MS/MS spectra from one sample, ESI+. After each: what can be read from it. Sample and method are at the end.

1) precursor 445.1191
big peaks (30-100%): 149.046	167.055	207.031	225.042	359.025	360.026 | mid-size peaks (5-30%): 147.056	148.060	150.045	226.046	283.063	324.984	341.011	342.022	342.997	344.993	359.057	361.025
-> Reads as siloxane background ion. RT 522 s.

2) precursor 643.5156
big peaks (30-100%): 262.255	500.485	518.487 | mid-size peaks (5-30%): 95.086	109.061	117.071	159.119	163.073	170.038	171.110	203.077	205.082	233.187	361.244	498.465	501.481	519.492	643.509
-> Tentative composition C36H72N2O5P+. This scan alone may not settle the call. RT 524 s.

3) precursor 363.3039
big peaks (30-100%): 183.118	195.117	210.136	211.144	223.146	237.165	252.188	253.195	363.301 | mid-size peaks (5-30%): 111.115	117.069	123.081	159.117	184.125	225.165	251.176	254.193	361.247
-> Tentative composition C27H39+. RT 525 s.

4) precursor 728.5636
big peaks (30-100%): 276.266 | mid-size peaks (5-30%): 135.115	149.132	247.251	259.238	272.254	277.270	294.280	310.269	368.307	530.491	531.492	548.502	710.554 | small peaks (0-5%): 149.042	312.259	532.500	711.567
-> Losses from the precursor: C6H12O6 to 548.502. Tentative composition C41H78NO9+. This scan alone may not settle the call. RT 529 s.

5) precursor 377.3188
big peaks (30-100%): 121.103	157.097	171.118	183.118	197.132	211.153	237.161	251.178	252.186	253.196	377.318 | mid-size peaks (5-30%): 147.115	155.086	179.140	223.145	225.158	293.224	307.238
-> Tentative composition C28H41+. Another ion of the same compound would help confirm this. Some main peaks are unassigned, so the spectrum may be mixed. RT 538 s.

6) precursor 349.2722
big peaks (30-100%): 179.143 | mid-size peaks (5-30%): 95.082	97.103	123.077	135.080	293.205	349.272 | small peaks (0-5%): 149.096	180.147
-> Likely formula C22H36O3 ([M+H]+, ion C22H37O3+). This scan alone may not settle the call. RT 543 s.
Candidates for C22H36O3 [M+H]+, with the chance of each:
- 12,15-Epoxy-13,14-dimethyleicosa-10,12,14-trienoic acid, CCCCCc1oc(C=CCCCCCCCCC(=O)O)c(C)c1C: 45%
- 10-(4-octylfuran-3-yl)dec-8-enoic acid, CCCCCCCCc1cocc1CC=CCCCCCCC(=O)O: 4%
- something else: 51%

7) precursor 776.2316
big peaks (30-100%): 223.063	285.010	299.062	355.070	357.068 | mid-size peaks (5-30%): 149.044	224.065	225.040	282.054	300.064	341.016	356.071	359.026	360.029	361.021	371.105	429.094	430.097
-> Reads as siloxane background ion. RT 546 s.

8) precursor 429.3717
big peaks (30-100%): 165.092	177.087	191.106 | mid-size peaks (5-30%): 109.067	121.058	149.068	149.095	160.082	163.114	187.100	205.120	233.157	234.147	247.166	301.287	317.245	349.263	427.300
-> Composition C29H49O2+; not identified further. RT 549 s.

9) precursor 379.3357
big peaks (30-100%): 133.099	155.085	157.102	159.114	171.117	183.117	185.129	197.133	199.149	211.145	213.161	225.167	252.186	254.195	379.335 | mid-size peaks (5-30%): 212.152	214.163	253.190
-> Composition C28H43+; not identified further. This scan alone may not settle the call. Some main peaks are unassigned, so the spectrum may be mixed. RT 551 s.

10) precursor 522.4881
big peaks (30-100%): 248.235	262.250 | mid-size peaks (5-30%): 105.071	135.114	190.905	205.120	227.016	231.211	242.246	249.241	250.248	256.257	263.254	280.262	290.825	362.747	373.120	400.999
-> Composition C33H64NO3+; not identified further. Some main peaks are unassigned, so the spectrum may be mixed. RT 561 s.

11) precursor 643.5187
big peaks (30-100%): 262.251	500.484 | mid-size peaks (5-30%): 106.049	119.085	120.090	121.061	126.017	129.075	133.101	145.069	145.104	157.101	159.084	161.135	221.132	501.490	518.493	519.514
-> Tentative composition C36H72N2O5P+. This scan alone may not settle the call. RT 562 s.

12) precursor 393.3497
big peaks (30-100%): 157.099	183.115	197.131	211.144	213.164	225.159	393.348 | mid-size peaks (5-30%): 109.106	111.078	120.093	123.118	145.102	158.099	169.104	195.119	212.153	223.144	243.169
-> Tentative composition C29H45+. This scan alone may not settle the call. Some main peaks are unassigned, so the spectrum may be mixed. RT 564 s.

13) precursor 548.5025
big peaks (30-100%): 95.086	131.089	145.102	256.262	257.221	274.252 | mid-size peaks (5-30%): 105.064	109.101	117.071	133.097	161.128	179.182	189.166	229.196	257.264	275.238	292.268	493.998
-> Tentative composition C35H66NO3+. RT 568 s.

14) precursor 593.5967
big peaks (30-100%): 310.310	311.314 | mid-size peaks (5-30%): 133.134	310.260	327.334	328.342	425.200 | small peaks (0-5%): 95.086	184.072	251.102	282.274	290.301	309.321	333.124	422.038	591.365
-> Likely formula C38H76N2O2 ([M+H]+, ion C38H77N2O2+). This scan alone may not settle the call. RT 569 s.
Candidates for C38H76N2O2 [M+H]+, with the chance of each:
- CCCCCCCCCCCCCCCCCC(=O)NCCNC(=O)CCCCCCCCCCCCCCCCC: 31%
- CC(C)CCCCCCCCCCCCCCC(=O)NCCNC(=O)CCCCCCCCCCCCCCC(C)C: 9%
- something else: 60%

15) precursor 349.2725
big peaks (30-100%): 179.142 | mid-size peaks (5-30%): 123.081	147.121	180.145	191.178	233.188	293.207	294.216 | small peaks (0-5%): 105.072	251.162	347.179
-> Likely formula C22H36O3 ([M+H]+, ion C22H37O3+). RT 571 s.
Candidates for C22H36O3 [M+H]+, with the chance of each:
- CCCC=Cc1oc(CCCCCCCCCCC(=O)O)c(C)c1C: 15%
- 12,15-Epoxy-13,14-dimethyleicosa-10,12,14-trienoic acid, CCCCCc1oc(C=CCCCCCCCCC(=O)O)c(C)c1C: 13%
- something else: 72%

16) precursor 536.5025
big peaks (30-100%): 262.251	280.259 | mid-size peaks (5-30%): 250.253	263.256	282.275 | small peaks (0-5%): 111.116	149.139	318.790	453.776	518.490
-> Likely the lipid Cer 34:2;O2 (C34H65NO3, [M+H]+). This scan alone may not settle the call. RT 572 s.

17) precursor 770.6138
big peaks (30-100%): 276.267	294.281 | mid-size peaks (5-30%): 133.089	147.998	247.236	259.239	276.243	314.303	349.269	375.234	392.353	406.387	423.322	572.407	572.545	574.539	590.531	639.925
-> Fragments: 572.545 C38H70NO2+, 375.234 C26H31O2+, 294.281 C19H36NO+, 276.267 C19H34N+. Tentative composition C44H84NO9+. Class: Sphingolipids. RT 574 s.

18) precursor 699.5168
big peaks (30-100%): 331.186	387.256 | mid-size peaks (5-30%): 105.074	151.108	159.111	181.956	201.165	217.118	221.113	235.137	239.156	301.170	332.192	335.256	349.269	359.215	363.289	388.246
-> Unknown. RT 579 s.

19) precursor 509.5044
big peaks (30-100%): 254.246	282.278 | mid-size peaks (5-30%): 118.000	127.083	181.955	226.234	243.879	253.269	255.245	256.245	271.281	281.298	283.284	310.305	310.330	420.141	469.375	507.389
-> Composition C32H65N2O2+; not identified further. This scan alone may not settle the call. RT 582 s.

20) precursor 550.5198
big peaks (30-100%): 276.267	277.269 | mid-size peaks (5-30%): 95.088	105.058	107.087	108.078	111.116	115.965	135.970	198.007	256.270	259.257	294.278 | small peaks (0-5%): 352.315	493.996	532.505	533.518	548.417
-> Fragments: 294.278 C19H36NO+, 276.267 C19H34N+, 111.116 C8H15+. Likely the lipid Cer 35:2;O2 (C35H67NO3, [M+H]+). RT 586 s.

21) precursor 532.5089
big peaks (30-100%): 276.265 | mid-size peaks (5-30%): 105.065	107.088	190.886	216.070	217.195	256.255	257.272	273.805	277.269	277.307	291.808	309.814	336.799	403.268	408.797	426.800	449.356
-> Tentative composition C35H66NO2+. Some main peaks are unassigned, so the spectrum may be mixed. RT 588 s.

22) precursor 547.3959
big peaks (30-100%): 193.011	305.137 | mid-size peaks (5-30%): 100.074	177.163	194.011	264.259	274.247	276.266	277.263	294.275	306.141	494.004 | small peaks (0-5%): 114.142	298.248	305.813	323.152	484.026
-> Composition C33H55O6+; not identified further. This scan alone may not settle the call. Some main peaks are unassigned, so the spectrum may be mixed. RT 591 s.

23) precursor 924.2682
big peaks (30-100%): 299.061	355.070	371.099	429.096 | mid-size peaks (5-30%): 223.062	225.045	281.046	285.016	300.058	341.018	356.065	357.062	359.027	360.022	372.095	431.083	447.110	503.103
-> Reads as siloxane background ion. RT 598 s.

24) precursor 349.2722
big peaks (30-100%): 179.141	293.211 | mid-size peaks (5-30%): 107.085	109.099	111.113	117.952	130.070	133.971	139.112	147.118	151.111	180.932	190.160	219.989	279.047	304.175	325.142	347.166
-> Losses from the precursor: C4H8 to 293.211. Composition C22H37O3+; not identified further. This scan alone may not settle the call. Some main peaks are unassigned, so the spectrum may be mixed. RT 602 s.

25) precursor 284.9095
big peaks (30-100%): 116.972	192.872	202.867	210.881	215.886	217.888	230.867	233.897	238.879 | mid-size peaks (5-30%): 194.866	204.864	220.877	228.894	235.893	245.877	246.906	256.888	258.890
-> Reads as inorganic or metal-containing ion. RT 603 s.

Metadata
Sample origin: Oculina patagonica
Mass spectrometer: maXis
Study design: Oculina patagonica corals and the pathogens Vibrio mediterranei and Vibrio coralliilyticus were studied alone and together, in petri-dish cultures and in coral experiments at 20 and 28 °C. Corals were uninfected, infected, or exposed to vibrios enclosed in dialysis membranes. The aim was to see how Vibrio competition changes coral metabolomes.
Run details: setting: 20 °C; material: coral tissue; method: C18 reversed phase, ESI positive, maXis Q-TOF; treatment: coral with the two vibrios in the same membrane
Data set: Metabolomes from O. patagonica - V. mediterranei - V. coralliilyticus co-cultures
